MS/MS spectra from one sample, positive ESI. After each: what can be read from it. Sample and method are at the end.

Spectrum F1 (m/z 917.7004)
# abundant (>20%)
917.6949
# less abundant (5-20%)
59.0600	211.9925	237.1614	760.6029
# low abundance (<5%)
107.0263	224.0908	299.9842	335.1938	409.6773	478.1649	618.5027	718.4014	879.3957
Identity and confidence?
Tentative composition C57H98KO6+. This ion alone may not settle the call. RT 10.0 min.

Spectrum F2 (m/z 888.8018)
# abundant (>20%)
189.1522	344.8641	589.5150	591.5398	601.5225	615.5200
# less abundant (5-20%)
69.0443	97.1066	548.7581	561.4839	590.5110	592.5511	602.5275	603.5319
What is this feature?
The ion is C56H106NO6+. RT 10.9 min.

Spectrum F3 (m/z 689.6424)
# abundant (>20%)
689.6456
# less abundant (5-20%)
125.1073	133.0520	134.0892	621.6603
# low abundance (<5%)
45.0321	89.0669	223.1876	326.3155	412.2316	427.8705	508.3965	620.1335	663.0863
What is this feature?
Low-mass fragments fit 125.1073 C7H13N2+. No formula scored well. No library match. RT 10.1 min.

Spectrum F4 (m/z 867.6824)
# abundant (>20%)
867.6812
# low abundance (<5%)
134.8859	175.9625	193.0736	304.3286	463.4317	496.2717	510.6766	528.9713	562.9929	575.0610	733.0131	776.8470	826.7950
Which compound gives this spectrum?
Tentative composition C53H96KO6+. This ion alone may not settle the call. RT 10.2 min.

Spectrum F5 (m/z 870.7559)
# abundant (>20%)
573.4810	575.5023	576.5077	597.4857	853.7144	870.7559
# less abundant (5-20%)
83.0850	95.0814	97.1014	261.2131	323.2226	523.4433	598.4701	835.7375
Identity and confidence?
Ion C55H100NO6+, likely [M+NH4]+ of C55H96O6; structure open. RT 10.0 min.

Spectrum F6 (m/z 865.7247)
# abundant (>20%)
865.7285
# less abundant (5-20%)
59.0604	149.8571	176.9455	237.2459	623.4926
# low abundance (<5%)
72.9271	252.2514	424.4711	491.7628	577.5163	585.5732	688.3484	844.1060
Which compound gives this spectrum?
The ion is C54H98NaO6+. This ion alone may not settle the call. RT 10.5 min.

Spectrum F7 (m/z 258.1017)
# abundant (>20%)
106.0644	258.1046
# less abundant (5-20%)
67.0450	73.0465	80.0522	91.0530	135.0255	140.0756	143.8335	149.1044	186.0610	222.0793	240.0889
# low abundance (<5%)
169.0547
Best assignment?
Mass differences fit 2 H2O to 222.0793. Low-mass fragments fit 106.0644 C7H8N+. No formula scored well. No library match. RT 10.5 min.

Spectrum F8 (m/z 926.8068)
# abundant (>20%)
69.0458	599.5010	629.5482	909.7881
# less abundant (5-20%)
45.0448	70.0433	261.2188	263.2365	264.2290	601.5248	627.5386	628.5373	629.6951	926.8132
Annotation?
Tentative composition C59H106NO6+. RT 10.7 min.

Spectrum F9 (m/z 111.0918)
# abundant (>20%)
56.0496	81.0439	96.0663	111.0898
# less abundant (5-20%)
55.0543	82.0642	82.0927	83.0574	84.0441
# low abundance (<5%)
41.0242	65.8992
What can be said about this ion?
The ion is C6H11N2+. Class: Azoles. RT 10.8 min.
Peak assignments: 82.0642 = C5H8N+ loss of CH3N | 81.0439 = C4H5N2+ loss of C2H6 | 56.0496 = C3H6N+ loss of C3H5N | 55.0543 = C4H7+ loss of C2H4N2

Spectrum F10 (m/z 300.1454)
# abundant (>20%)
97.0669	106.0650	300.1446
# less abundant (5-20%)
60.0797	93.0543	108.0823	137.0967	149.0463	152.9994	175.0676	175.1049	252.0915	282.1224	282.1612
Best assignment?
Low-mass fragments fit 106.0650 C7H8N+, 93.0543 C3H9O3+. Ranked ion formulas (unconfirmed): C14H22NO6+ (score 0.14, explains 34%). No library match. RT 10.0 min.

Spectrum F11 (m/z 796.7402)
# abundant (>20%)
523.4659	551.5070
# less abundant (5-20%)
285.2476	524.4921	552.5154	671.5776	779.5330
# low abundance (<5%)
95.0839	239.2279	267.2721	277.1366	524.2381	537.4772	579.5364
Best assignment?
The ion is C49H98NO6+. Much of the strong signal is not assigned to this ion. RT 10.6 min.

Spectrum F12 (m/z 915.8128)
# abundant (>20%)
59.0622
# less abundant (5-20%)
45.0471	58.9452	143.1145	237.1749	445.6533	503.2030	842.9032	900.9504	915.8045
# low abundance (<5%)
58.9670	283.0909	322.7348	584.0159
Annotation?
The ion is C57H107N2O6+. This ion alone may not settle the call. Much of the strong signal is not assigned to this ion. RT 10.8 min.

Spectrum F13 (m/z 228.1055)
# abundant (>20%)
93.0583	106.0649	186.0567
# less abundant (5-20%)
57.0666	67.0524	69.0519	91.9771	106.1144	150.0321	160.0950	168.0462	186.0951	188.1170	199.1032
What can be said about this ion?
Tentative composition C11H18NO2S+. The call may need more than this one scan. RT 10.6 min.

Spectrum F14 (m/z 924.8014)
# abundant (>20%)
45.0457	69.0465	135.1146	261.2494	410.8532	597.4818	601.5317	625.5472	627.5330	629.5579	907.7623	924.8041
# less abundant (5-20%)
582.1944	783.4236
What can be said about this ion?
The ion is C59H106NO6+. RT 10.4 min.

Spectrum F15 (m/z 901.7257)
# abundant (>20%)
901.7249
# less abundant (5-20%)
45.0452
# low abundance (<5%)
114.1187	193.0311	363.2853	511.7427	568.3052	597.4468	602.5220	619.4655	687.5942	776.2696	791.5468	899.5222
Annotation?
Tentative composition C57H98NaO6+. RT 10.2 min.

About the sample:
Source: Mus musculus
Method: Q-TOF positive mode, MS/MS, CSH column
Dataset: Metabolomics Workbench ST000321 - GNPS - Effects of LGG on current drinkers gut metabolism
